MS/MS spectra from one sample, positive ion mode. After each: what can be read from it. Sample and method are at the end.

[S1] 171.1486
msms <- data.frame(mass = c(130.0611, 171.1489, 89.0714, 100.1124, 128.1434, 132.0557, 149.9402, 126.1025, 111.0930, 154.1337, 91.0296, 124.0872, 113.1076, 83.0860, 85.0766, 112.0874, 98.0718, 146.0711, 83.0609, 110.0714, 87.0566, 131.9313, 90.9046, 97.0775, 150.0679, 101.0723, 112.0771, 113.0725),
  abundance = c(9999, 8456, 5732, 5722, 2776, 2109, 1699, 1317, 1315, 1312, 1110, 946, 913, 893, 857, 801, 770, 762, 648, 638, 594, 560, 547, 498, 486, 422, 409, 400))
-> Best ion formula, uncertain: C9H19N2O+. Elutes at 372 s.

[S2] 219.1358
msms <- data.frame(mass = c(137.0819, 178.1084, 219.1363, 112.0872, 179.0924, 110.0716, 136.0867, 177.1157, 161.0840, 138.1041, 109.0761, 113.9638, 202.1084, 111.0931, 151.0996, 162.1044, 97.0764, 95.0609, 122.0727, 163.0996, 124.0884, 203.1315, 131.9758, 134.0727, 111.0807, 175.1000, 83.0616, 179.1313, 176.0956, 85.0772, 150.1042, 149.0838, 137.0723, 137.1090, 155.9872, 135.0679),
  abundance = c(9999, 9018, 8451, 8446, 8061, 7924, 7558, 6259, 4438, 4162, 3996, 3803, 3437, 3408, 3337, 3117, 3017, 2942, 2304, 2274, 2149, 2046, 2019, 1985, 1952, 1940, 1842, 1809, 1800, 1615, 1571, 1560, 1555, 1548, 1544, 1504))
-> Ion formula C10H15N6+; adduct and structure open. Elutes at 370 s.

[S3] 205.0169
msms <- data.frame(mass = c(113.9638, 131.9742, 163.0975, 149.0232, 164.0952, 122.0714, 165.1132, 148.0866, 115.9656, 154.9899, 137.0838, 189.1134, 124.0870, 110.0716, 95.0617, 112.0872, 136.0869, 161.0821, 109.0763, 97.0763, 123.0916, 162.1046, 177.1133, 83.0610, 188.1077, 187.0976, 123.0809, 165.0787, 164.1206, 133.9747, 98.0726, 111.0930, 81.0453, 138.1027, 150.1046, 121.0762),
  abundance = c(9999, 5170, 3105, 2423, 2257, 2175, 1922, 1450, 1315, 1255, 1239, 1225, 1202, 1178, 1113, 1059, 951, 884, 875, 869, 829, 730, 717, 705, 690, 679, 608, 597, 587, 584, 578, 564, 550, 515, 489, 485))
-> Likely iron adduct ion: FeC7H9N4+. A better scan would help confirm this. Elutes at 367 s.

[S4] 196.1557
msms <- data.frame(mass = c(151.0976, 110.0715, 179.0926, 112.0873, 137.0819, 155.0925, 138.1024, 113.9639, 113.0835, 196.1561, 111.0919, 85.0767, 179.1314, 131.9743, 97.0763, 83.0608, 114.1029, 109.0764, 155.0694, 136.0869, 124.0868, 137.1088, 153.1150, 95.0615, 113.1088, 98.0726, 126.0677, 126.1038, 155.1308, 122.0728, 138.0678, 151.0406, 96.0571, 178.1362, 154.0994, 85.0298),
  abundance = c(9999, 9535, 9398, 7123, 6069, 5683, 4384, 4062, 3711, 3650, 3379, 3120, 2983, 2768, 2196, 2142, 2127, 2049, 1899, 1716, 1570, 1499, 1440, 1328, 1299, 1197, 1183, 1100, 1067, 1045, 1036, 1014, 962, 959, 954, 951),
  ion = c("C7H11N4+ (C2H7N lost)", "C5H8N3+ (C4H10N2 lost)", NA, "C5H10N3+ (C4H8N2 lost)", "C6H9N4+ (C3H9N lost)", NA, "C7H12N3+ (C2H6N2 lost)", NA, NA, "C9H18N5+ precursor", "C6H11N2+ (C3H7N3 lost)", "C4H9N2+", NA, NA, "C5H9N2+ (C4H9N3 lost)", "C4H7N2+", "C5H12N3+ (C4H6N2 lost)", "C6H9N2+ (C3H9N3 lost)", NA, "C7H10N3+ (C2H8N2 lost)", "C6H10N3+ (C3H8N2 lost)", NA, NA, "C5H7N2+", NA, NA, NA, "C6H12N3+ (C3H6N2 lost)", NA, NA, NA, NA, NA, NA, NA, NA))
-> Best ion formula, uncertain: C9H18N5+. Elutes at 370 s.

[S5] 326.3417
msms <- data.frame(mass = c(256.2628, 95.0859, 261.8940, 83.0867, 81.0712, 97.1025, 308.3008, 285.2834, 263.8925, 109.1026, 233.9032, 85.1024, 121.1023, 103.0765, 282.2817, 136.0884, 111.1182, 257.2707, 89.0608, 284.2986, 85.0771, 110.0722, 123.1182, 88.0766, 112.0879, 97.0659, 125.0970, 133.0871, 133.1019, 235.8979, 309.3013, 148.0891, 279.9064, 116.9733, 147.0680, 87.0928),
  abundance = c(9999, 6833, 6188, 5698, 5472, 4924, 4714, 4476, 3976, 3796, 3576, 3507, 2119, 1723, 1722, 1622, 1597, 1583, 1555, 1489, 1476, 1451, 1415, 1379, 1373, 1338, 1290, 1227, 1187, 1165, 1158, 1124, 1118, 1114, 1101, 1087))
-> By mass alone: 95.0859 C7H11+. Elutes at 364 s.

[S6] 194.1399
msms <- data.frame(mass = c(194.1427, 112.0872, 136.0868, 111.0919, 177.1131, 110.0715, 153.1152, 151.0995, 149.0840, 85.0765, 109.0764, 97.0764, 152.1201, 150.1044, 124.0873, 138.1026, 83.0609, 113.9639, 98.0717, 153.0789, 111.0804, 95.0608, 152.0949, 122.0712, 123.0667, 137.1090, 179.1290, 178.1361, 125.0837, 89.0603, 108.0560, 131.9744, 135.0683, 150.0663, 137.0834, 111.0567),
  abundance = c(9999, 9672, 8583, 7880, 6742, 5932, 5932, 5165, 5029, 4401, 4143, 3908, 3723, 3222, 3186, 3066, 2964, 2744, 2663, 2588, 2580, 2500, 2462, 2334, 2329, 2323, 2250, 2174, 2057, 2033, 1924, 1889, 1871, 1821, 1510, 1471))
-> Losses from the precursor: NH3 to 177.1131. By mass alone: 138.1026 C7H12N3+, 124.0873 C6H10N3+, 123.0667 C5H7N4+, 122.0712 C6H8N3+, 112.0872 C5H10N3+, 111.0919 C6H11N2+, 110.0715 C5H8N3+, 109.0764 C6H9N2+, 108.0560 C5H6N3+, 98.0717 C4H8N3+, 97.0764 C5H9N2+, 95.0608 C5H7N2+, 89.0603 C4H9O2+, 85.0765 C4H9N2+, 83.0609 C4H7N2+. Elutes at 372 s.

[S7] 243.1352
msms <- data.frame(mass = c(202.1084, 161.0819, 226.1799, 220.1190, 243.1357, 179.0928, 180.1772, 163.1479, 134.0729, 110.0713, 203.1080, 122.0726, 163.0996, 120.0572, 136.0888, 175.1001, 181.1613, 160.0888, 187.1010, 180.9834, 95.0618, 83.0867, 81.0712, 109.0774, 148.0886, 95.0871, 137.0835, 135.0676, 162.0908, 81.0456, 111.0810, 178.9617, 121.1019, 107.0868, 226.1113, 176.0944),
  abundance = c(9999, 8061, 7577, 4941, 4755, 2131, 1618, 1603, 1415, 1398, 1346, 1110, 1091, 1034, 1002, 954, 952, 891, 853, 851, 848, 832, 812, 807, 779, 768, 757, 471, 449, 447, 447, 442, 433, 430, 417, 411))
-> Ion formula C12H15N6+; adduct and structure open. Another ion of the same compound would help confirm this. Elutes at 370 s.

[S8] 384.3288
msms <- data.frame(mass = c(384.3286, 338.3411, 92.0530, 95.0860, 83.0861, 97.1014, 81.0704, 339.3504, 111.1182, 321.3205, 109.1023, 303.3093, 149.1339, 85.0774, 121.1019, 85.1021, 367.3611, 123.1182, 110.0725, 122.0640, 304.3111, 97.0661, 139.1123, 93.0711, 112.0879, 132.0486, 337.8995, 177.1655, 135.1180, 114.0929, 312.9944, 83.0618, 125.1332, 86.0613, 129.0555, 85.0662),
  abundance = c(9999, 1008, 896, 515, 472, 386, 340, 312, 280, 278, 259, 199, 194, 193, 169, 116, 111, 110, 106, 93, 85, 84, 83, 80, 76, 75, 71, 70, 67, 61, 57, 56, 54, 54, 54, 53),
  ion = c("C23H46NOS+ precursor", NA, "C3H10NS+", "C7H11+", "C6H11+", "C7H13+", "C6H9+", NA, NA, NA, "C8H13+", NA, NA, NA, "C9H13+", "C6H13+", NA, NA, NA, "C4H12NOS+", NA, "C6H9O+", "C9H15O+", "C7H9+", NA, "C5H10NOS+", NA, NA, "C10H15+", NA, NA, NA, "C9H17+", "C4H8NO+", NA, NA))
-> Best ion formula, uncertain: C23H46NOS+. The call may need more than this one scan. Elutes at 365 s.

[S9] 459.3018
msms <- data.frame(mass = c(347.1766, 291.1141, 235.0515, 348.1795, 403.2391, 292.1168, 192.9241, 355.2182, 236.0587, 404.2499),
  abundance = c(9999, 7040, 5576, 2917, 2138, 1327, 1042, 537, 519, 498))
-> Ion C28H44O3P+, likely [M+H]+ of C28H43O3P; structure open. Elutes at 366 s.

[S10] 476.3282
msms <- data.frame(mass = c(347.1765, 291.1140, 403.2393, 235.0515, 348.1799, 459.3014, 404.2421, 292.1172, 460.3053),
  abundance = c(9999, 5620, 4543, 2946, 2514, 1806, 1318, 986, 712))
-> Best ion formula, uncertain: C28H47NO3P+. Elutes at 365 s.

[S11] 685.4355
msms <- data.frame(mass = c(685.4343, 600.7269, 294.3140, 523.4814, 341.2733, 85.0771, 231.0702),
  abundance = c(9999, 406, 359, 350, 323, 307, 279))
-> Best ion formula, uncertain: C42H63NaO4P+. A better scan would help confirm this. Elutes at 369 s.

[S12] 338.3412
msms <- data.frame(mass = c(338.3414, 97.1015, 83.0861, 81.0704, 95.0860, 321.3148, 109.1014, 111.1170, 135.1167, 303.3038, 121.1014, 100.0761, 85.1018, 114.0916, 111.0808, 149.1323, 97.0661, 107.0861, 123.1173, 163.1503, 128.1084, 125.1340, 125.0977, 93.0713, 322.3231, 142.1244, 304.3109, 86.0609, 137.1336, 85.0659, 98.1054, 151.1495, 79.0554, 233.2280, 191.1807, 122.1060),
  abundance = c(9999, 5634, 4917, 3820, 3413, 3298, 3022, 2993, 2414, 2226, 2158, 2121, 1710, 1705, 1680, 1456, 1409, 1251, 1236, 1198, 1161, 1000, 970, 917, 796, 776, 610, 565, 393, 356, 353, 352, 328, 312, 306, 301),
  ion = c("C22H44NO+ precursor", "C7H13+", "C6H11+", "C6H9+", "C7H11+", NA, "C8H13+", "C8H15+", "C10H15+", NA, "C9H13+", "C5H10NO+", "C6H13+", "C6H12NO+", "C7H11O+", "C11H17+", NA, "C8H11+", "C9H15+", NA, NA, NA, NA, NA, NA, NA, NA, "C4H8NO+", "C10H17+", "C5H9O+", NA, "C11H19+", "C6H7+", NA, NA, NA))
-> Ion C22H44NO+, likely [M+H]+ of C22H43NO; structure open. Elutes at 372 s.

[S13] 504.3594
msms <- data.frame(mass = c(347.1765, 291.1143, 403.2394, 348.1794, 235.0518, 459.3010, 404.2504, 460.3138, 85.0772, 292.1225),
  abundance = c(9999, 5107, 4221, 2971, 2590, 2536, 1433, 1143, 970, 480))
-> Best ion formula, uncertain: C30H51NO3P+. Another ion of the same compound would help confirm this. Elutes at 365 s.

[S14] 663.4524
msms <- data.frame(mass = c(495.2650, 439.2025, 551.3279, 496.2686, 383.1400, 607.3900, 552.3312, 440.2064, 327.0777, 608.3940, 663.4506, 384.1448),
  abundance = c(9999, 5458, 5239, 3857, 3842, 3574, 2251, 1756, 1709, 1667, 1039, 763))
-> Ion formula C42H64O4P+; adduct and structure open. Elutes at 369 s.

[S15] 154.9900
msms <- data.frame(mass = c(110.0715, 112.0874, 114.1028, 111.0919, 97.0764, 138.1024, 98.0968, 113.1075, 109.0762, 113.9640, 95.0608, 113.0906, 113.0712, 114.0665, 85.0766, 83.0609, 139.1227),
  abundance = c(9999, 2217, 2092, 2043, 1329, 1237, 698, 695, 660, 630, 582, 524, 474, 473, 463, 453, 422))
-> No annotation. Elutes at 371 s.

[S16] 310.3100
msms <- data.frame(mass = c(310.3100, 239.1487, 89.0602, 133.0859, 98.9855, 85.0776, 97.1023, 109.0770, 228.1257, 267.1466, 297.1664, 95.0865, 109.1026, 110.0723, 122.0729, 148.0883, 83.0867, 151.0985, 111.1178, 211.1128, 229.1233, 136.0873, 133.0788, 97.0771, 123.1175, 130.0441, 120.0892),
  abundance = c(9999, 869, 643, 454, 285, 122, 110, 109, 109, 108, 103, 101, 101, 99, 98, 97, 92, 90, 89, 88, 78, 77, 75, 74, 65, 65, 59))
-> Ion formula C20H40NO+; adduct and structure open. A better scan would help confirm this. Elutes at 366 s.

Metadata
Acquired on: Orbitrap (Q-Exactive)
Study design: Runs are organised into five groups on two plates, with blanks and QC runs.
Run type: blank
Accession: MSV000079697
